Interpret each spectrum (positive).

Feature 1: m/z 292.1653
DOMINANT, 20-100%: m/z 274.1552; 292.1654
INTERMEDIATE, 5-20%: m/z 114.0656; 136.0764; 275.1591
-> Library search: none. Formula candidates: C15H22N3O3+ 0.93. If right, neutral C15H21N3O3, [M+H]+. If C15H22N3O3+: fragments: 274.1552 C15H20N3O2+, 136.0764 C8H10NO+, 114.0656 C4H8N3O+. Precursor loses H2O to 274.1552. Observed at 2.2 min.

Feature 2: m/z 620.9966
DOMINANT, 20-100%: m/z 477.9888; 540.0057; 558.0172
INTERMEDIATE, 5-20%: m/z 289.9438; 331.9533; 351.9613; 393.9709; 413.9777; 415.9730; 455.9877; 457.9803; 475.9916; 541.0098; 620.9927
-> Reads as inorganic or metal-containing ion. Observed at 2.8 min.

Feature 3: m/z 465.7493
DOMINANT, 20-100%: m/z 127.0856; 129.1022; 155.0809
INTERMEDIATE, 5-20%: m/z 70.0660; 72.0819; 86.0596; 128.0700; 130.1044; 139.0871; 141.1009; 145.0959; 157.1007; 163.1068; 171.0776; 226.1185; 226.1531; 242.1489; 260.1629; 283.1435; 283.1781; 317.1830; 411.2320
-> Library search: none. No formula scored well. Fragments with one fitting formula: 157.1007 C12H13+, 139.0871 C7H11N2O+, 129.1022 C6H13N2O+, 86.0596 C4H8NO+. Observed at 2.9 min.

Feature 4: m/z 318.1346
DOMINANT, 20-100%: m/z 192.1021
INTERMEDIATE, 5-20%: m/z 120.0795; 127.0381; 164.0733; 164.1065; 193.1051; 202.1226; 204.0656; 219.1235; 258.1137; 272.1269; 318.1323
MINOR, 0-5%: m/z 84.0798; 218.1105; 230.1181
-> Ion C17H20NO5+, likely [M+H]+ of C17H19NO5; structure open. This scan alone may not settle the call. Observed at 2.9 min.
Peak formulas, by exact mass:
- 318.1323: C17H20NO5+ (precursor)
- 258.1137: C15H16NO3+ (loss of C2H4O2)
- 230.1181: C14H16NO2+ (loss of C3H4O3)
- 204.0656: C11H10NO3+
- 202.1226: C13H16NO+
- 192.1021: C11H14NO2+
- 164.1065: C10H14NO+

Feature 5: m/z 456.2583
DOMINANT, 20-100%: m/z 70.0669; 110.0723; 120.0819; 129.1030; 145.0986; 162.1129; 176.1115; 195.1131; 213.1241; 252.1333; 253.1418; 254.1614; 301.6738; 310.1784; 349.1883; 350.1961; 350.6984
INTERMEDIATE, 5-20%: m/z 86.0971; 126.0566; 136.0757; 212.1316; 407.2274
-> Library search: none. No formula scored well. Fragments with one fitting formula: 162.1129 C7H16NO3+, 136.0757 C8H10NO+, 86.0971 C5H12N+. Commonly read as 136.0757 (tyrosine immonium), 86.0971 (leucine or isoleucine immonium), though other structures fit. Observed at 3.0 min.

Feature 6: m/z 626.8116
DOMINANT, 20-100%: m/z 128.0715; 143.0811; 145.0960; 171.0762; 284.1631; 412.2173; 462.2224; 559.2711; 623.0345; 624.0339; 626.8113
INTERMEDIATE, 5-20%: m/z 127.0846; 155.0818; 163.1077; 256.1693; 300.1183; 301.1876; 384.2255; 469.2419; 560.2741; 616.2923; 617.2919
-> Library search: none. No formula scored well. Fragments with one fitting formula: 171.0762 C7H11N2O3+, 163.1077 C6H15N2O3+, 155.0818 C7H11N2O2+, 143.0811 C6H11N2O2+. Observed at 3.0 min.

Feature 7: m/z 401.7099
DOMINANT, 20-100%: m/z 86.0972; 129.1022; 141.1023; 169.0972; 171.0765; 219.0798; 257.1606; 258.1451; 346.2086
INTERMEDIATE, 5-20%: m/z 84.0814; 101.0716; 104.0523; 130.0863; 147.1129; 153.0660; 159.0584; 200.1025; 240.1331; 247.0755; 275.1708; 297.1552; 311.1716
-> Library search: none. No formula scored well. Fragments with one fitting formula: 171.0765 C7H11N2O3+, 169.0972 C8H13N2O2+, 153.0660 C7H9N2O2+, 147.1129 C6H15N2O2+, 141.1023 C7H13N2O+, 130.0863 C6H12NO2+, 129.1022 C6H13N2O+, 101.0716 C4H9N2O+, 84.0814 C5H10N+. Observed at 3.0 min.

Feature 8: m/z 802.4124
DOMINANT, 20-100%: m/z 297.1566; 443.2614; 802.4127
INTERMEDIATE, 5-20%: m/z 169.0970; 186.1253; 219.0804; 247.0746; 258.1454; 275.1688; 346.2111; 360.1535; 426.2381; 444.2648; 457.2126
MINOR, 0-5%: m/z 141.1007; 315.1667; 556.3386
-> Tentatively CCC(C)C(NC(=O)C(CCSC)NC(=O)C(N)CC(=O)O)C(=O)N1CCCC1C(=O)NC(C)C(=O)NC(CCC(N)=O)C(=O)NC(CCCCN)C(=O)O or a related isomer (C34H59N9O11S, [M+H]+). Class: Polypeptides. Observed at 3.0 min.
Peak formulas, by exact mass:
- 802.4127: C34H60N9O11S+ (precursor)
- 457.2126: C20H33N4O6S+
- 346.2111: C15H24N9O+
- 275.1688: C14H27O3S+
Ranked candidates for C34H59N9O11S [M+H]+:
- CCC(C)C(NC(=O)C(CCSC)NC(=O)C(N)CC(=O)O)C(=O)N1CCCC1C(=O)NC(C)C(=O)NC(CCC(N)=O)C(=O)NC(CCCCN)C(=O)O 0.53
- other 0.47

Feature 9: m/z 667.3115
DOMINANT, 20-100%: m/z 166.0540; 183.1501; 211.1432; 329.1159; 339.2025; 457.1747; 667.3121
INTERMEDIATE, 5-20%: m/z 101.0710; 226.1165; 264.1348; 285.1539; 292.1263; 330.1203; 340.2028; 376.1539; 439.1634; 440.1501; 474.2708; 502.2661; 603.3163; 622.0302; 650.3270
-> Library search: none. No formula scored well. Fragments with one fitting formula: 101.0710 C4H9N2O+. Observed at 3.1 min.

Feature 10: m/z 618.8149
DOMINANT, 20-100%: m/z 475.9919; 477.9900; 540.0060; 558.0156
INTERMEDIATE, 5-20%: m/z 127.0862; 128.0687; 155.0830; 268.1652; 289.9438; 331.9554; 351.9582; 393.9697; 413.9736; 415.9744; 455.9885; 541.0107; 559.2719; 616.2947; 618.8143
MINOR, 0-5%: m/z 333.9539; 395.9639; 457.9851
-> Reads as inorganic or metal-containing ion. Observed at 3.1 min.

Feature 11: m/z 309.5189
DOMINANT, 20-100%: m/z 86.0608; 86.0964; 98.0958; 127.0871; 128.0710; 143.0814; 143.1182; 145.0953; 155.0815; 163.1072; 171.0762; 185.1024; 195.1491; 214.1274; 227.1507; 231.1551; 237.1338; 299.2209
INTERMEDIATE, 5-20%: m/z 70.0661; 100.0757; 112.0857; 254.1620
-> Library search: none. No formula scored well. Fragments with one fitting formula: 100.0757 C5H10NO+, 86.0964 C5H12N+. Commonly read as 86.0964 (leucine or isoleucine immonium), though other structures fit. Observed at 3.2 min.

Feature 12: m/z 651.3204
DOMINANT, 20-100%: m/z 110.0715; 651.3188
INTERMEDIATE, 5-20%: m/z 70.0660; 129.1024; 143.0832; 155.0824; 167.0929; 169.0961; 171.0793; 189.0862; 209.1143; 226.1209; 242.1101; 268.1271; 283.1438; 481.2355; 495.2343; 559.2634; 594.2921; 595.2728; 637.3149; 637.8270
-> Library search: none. No formula scored well. Fragments with one fitting formula: 167.0929 C7H11N4O+, 129.1024 C6H13N2O+, 110.0715 C5H8N3+. Commonly read as 110.0715 (histidine immonium), though other structures fit. Observed at 3.2 min.

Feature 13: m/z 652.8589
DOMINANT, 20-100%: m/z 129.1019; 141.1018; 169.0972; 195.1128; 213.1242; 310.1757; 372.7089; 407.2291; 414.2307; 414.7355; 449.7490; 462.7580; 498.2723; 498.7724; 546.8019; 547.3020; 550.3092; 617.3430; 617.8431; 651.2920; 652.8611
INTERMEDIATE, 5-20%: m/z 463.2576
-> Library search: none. No formula scored well. Fragments with one fitting formula: 169.0972 C8H13N2O2+. Observed at 3.3 min.

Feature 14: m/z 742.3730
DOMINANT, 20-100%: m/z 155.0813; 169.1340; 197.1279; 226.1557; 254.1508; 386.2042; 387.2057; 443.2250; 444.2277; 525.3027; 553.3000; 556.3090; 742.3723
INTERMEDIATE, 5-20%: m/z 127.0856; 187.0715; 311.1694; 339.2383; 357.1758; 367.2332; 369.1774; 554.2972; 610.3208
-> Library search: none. Formula candidates: C40H49FN7O6+ 0.88. If right, neutral C40H48FN7O6, [M+H]+. If C40H49FN7O6+: fragment formulas: 197.1279 C10H17N2O2+, 187.0715 C7H11N2O4+, 169.1340 C9H17N2O+, 155.0813 C7H11N2O2+. Observed at 3.3 min.

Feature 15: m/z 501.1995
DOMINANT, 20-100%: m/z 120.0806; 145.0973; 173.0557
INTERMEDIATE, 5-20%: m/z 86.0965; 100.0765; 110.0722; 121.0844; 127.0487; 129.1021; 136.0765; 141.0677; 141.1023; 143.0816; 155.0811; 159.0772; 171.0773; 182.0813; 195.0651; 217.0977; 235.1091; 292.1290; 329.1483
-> Ion formula probably C27H30N2NaO6+. Another ion of the same compound would help confirm this. Observed at 3.4 min.
Peak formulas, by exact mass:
- 329.1483: C16H22N2NaO4+
- 292.1290: C14H21NaO5+•
- 235.1091: C15H16NaO+
- 217.0977: C12H13N2O2+
- 195.0651: C10H11O4+
- 182.0813: C9H12NO3+
- 173.0557: C6H9N2O4+
- 155.0811: C7H11N2O2+
- 145.0973: C6H13N2O2+
- 143.0816: C6H11N2O2+
- 141.1023: C7H13N2O+
- 136.0765: C8H10NO+
- 129.1021: C6H13N2O+
- 127.0487: C3H8N2NaO2+
- 120.0806: C8H10N+
- 100.0765: C5H10NO+
- 86.0965: C5H12N+

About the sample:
Source given for the study: food metagenome
Mass spectrometer: maXis
This injection: method: C18 reverse phase UHPLC, ESI positive, Bruker maXis impact HD
Title: GFOP - Food - Beverage - Data set 1
